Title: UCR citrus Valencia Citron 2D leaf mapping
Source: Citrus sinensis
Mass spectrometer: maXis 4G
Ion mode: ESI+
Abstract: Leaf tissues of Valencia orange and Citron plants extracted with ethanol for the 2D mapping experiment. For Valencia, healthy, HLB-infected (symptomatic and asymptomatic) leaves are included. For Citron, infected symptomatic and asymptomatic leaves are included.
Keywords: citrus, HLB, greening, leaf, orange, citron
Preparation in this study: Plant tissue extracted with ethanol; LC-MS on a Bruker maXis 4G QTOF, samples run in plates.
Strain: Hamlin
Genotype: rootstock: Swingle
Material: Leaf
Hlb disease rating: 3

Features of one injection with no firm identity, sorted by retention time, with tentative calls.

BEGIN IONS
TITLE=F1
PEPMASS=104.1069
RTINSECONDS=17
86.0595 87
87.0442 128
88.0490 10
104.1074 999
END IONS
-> Tentative composition C5H14NO+.

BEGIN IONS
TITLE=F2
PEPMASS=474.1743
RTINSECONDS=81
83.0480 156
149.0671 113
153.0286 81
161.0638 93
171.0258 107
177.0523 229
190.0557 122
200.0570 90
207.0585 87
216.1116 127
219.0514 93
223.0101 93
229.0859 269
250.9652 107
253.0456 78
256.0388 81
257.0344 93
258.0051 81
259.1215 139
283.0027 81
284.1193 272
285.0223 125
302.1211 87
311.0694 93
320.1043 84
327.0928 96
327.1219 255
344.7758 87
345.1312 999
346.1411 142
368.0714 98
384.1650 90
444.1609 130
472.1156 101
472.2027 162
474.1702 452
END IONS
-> Tentatively Folinic acid, Nc1nc(=O)c2c([nH]1)NCC(CNc1ccc(C(=O)NC(CCC(=O)O)C(=O)O)cc1)N2C=O (C20H23N7O7, [M+H]+). Estimated probability 0.57.
Chance of each structure for C20H23N7O7 [M+H]+: Folinic acid, Nc1nc(=O)c2c([nH]1)NCC(CNc1ccc(C(=O)NC(CCC(=O)O)C(=O)O)cc1)N2C=O 57%; something else 43%
Peak formulas, by exact mass: m/z 83.0480 C5H7O+; m/z 153.0286 C6H5N2O3+; m/z 177.0523 C6H5N6O+; m/z 229.0859 C14H13O3+; m/z 285.0223 C7H5N6O7+; m/z 320.1043 C18H14N3O3+; m/z 327.0928 C12H15N4O7+; m/z 345.1312 C15H17N6O4+; m/z 444.1609 C19H22N7O6+ loss of CH2O; m/z 474.1702 C20H24N7O7+ (precursor)

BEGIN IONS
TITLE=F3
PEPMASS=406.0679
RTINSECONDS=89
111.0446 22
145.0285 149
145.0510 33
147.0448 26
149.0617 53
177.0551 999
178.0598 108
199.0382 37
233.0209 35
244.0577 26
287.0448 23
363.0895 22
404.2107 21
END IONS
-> Formula candidates: C15H15F3N3O5S+ (87% of fragment height).

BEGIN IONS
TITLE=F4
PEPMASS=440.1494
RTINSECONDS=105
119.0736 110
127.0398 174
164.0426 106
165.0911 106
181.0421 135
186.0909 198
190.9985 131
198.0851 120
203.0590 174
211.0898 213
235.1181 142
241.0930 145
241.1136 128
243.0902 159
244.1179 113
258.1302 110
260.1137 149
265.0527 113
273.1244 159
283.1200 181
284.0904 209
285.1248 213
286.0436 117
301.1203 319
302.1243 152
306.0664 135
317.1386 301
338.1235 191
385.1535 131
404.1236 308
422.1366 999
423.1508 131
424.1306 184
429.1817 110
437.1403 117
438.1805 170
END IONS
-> Losses from the precursor: H2O to 422.1366. Formula candidates: C19H26N3O7S+ (96% of fragment height); C20H27NO8P+ (96% of fragment height).

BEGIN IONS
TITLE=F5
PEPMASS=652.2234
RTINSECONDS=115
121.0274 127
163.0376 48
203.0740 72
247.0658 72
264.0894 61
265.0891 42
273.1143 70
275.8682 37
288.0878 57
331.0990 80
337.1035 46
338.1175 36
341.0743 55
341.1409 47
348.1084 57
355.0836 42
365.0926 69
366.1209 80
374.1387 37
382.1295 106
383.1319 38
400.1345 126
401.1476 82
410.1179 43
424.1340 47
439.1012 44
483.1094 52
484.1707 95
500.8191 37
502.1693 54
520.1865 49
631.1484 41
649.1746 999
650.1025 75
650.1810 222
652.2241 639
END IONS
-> Ion formula C30H38NO15+; adduct and structure open. A better scan would help confirm this. Some main peaks are unassigned, so the spectrum may be mixed.

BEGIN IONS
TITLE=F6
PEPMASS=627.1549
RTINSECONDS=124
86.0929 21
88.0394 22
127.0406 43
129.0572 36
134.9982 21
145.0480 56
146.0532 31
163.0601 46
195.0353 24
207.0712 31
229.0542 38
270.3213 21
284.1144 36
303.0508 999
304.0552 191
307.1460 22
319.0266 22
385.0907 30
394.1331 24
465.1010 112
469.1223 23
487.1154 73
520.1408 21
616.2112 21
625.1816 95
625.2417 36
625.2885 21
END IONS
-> Ion C27H31O17+, likely [M+H]+ of C27H30O17; structure open. Estimated probability 0.88.
Chance of each structure for C27H30O17 [M+H]+: q-Gal-glu, O=c1c(OC2OC(CO)C(O)C(O)C2O)c(-c2ccc(O)c(O)c2)oc2cc(OC3OC(CO)C(O)C(O)C3O)cc(O)c12 41%; Quercetin-3,4'-O-di-beta-glucoside, O=c1c(OC2OC(CO)C(O)C(O)C2O)c(-c2ccc(OC3OC(CO)C(O)C(O)C3O)c(O)c2)oc2cc(O)cc(O)c12 8%; Linocinamarin, O=c1c(OC2OC(CO)C(O)C(O)C2O)c(-c2ccc(O)cc2)oc2c(OC3OC(CO)C(O)C(O)C3O)c(O)cc(O)c12 7%; Quercetin 3-gentiobioside, O=c1c(OC2OC(COC3OC(CO)C(O)C(O)C3O)C(O)C(O)C2O)c(-c2ccc(O)c(O)c2)oc2cc(O)cc(O)c12 4%; something else 40%
Peak formulas, by exact mass: m/z 145.0480 C6H9O4+; m/z 163.0601 C6H11O5+; m/z 303.0508 C15H11O7+; m/z 465.1010 C21H21O12+

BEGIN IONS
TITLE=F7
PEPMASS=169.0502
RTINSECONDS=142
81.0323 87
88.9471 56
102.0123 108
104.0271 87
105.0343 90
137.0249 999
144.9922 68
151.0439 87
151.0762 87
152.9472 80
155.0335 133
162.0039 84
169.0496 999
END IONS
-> Ion formula C8H9O4+; adduct and structure open. A better scan would help confirm this.

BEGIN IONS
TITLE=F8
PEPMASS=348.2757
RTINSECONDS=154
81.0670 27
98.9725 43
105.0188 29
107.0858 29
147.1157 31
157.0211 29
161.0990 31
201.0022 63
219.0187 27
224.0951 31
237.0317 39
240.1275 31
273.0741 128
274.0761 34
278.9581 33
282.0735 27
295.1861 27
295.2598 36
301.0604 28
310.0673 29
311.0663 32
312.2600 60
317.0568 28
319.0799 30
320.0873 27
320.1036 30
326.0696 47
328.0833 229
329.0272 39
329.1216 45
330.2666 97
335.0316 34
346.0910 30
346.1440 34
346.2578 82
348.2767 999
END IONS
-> Losses from the precursor: H2O to 330.2666. Fragments with one fitting formula: 107.0858 C8H11+.

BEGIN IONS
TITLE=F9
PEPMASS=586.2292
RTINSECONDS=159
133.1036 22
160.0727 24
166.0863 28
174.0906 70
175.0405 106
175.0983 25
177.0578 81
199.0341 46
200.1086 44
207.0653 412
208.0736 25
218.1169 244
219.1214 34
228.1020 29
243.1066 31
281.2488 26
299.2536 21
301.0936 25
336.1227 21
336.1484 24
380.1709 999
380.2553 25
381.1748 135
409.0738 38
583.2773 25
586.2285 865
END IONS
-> Formula candidates: C30H36NO11+ (93% of fragment height).

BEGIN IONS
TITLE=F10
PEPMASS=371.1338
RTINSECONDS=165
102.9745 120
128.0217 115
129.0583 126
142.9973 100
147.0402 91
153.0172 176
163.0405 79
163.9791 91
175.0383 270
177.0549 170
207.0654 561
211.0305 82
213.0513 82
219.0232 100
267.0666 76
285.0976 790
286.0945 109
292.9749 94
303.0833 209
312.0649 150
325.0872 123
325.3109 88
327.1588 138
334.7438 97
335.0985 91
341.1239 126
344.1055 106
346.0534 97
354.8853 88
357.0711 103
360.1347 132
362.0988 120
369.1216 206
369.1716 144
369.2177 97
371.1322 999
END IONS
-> Tentative composition C17H23O9+.

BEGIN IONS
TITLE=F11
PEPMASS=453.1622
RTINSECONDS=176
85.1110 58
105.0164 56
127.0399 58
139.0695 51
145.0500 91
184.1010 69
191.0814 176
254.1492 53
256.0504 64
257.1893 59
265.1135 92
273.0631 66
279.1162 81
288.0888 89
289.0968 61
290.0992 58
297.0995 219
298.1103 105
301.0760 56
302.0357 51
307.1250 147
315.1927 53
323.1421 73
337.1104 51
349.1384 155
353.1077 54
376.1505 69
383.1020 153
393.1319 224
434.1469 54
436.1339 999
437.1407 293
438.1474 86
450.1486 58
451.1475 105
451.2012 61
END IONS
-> Losses from the precursor: NH3 to 436.1339. Formula candidates: C19H25N4O9+ (95% of fragment height); C20H29N4O4S2+ (100% of fragment height). The first would be C19H24N4O9 as [M+H]+. Under C19H25N4O9+: peaks explained: 436.1339 C19H22N3O9+, 393.1319 C18H21N2O8+, 376.1505 C18H22N3O6+, 353.1077 C14H17N4O7+, 349.1384 C17H21N2O6+, 307.1250 C10H19N4O7+, 301.0760 C10H13N4O7+, 298.1103 C10H20NO9+, 290.0992 C10H16N3O7+, 279.1162 C10H19N2O7+, 265.1135 C8H17N4O6+, 254.1492 C12H20N3O3+, 191.0814 C10H11N2O2+, 127.0399 C6H7O3+.

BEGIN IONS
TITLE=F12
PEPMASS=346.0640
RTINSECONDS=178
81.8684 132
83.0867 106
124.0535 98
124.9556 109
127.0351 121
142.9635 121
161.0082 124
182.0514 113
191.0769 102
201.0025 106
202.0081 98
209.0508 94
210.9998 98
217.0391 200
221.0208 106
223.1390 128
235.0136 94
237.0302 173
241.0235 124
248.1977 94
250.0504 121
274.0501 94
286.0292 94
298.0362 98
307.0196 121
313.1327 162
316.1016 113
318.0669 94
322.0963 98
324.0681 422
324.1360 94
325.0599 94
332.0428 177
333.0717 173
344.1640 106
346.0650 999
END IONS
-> Losses from the precursor: CO to 318.0669. Fragments with one fitting formula: 83.0867 C6H11+.

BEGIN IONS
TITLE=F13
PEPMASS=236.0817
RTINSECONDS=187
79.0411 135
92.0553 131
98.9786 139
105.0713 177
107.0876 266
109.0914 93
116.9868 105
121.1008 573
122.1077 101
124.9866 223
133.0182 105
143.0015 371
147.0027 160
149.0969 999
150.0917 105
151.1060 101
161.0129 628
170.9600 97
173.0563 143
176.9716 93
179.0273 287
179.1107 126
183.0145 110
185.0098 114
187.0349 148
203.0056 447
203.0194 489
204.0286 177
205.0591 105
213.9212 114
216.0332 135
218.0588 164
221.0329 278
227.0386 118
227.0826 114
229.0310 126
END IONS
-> No confident match or formula.

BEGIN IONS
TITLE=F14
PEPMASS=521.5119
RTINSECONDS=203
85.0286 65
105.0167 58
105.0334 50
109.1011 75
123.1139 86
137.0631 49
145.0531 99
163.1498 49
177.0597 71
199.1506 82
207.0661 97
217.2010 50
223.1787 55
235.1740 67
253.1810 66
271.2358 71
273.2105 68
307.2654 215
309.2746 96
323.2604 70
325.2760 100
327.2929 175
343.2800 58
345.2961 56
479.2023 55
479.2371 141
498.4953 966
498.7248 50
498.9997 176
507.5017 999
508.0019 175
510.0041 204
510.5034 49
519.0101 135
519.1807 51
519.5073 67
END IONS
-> Fragments with one fitting formula: 109.1011 C8H13+, 105.0167 C3H5O4+, 85.0286 C4H5O2+.

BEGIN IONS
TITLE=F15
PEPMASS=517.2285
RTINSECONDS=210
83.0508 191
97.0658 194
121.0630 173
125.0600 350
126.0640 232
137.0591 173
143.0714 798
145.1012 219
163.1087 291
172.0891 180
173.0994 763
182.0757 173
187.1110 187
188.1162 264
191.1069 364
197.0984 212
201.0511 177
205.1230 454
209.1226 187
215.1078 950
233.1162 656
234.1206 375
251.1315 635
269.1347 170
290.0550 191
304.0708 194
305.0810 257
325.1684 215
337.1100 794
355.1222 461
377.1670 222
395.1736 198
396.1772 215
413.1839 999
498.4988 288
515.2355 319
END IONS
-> Fragments with one fitting formula: 145.1012 C11H13+, 97.0658 C6H9O+.

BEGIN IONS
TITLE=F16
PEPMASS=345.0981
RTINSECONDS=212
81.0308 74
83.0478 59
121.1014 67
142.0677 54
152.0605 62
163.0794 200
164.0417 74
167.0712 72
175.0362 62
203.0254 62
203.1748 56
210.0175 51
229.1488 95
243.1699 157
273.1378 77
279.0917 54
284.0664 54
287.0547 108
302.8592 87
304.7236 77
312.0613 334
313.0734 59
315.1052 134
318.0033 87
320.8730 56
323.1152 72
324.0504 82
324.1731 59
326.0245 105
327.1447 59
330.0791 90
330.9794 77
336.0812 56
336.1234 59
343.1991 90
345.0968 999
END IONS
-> Ion formula C18H17O7+; adduct and structure open. A better scan would help confirm this.
